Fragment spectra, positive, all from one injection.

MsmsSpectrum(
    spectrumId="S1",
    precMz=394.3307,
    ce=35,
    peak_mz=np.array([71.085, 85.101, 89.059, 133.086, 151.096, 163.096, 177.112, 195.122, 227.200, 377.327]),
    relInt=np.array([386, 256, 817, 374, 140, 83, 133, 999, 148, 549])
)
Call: Best ion formula, uncertain: C24H44NO3+. A better scan would help confirm this. Estimated probability 0.67. It comes off at 3.6 min.
Fragment ions: m/z 71.085 C5H11+ | m/z 85.101 C6H13+ | m/z 227.200 C14H27O2+ | m/z 377.327 C24H43NO2+•

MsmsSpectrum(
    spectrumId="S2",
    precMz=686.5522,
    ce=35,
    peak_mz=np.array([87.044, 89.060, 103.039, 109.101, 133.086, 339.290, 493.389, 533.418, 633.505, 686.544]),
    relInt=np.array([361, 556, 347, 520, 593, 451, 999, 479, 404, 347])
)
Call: Fragments with one fitting formula: 133.086 C6H13O3+, 109.101 C8H13+, 103.039 C4H7O3+, 89.060 C4H9O2+, 87.044 C4H7O2+. Commonly read as 133.086 (polyethylene glycol unit), 89.060 (polyethylene glycol unit), though other structures fit. It comes off at 3.6 min.

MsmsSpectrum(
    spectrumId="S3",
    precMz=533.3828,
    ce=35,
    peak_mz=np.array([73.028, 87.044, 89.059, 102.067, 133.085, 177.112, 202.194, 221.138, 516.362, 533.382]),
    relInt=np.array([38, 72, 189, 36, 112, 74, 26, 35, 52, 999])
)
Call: Fragments with one fitting formula: 133.085 C6H13O3+, 89.059 C4H9O2+, 87.044 C4H7O2+, 73.028 C3H5O2+. Commonly read as 133.085 (polyethylene glycol unit), 89.059 (polyethylene glycol unit), though other structures fit. The spectrum may be mixed. It comes off at 3.6 min.

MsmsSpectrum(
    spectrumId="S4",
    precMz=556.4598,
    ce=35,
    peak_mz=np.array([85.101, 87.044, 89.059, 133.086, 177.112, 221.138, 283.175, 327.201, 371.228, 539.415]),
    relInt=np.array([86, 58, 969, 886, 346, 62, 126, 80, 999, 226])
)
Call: Fragments with one fitting formula: 133.086 C6H13O3+, 89.059 C4H9O2+, 87.044 C4H7O2+, 85.101 C6H13+. Commonly read as 133.086 (polyethylene glycol unit), 89.059 (polyethylene glycol unit), though other structures fit. The spectrum may be mixed. It comes off at 3.6 min.

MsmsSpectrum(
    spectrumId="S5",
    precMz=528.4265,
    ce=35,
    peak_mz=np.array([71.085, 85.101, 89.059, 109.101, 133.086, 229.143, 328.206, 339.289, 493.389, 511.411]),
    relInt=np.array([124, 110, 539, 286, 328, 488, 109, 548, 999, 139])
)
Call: Best ion formula, uncertain: C30H58NO6+. The spectrum may be mixed. It comes off at 3.6 min.
Fragment ions: m/z 71.085 C5H11+ | m/z 85.101 C6H13+ | m/z 109.101 C8H13+ | m/z 229.143 C12H21O4+ | m/z 339.289 C21H39O3+ | m/z 493.389 C30H53O5+ (loss of H2O + NH3)

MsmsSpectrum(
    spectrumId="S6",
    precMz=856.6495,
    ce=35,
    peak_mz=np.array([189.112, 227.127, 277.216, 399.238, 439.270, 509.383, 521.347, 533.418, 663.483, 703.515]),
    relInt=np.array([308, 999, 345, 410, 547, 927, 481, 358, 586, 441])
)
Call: Best ion formula, uncertain: C48H90NO11+. Estimated probability 0.66. It comes off at 3.6 min.
Fragment ions: m/z 189.112 C9H17O4+ | m/z 227.127 C12H19O4+ | m/z 277.216 C18H29O2+ | m/z 399.238 C21H35O7+ | m/z 439.270 C27H37NO4+• | m/z 509.383 C30H53O6+ | m/z 533.418 C33H57O5+

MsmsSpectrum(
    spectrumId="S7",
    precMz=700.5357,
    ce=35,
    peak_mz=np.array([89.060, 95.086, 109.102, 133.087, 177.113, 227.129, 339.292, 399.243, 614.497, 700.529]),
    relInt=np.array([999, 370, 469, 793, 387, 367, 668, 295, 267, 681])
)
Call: Fragments with one fitting formula: 109.102 C8H13+, 95.086 C7H11+. It comes off at 3.6 min.

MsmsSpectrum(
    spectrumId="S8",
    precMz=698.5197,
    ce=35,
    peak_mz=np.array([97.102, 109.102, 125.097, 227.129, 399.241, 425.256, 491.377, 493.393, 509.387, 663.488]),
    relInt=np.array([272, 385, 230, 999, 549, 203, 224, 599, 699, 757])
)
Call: Best ion formula, uncertain: C39H72NO9+. It comes off at 3.6 min.

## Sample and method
Species: Homo sapiens
Acquired on: Obitrap ID-X Tribrid
Study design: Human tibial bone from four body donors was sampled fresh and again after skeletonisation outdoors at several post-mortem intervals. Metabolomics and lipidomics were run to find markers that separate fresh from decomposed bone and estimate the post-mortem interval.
Sample metadata: time: 2-10 days (fresh, pre-placement); material: tibial bone; decomposition stage: Fresh; method: reversed-phase C18, positive ESI, lipidomics; clinical group: deceased body donor
Title: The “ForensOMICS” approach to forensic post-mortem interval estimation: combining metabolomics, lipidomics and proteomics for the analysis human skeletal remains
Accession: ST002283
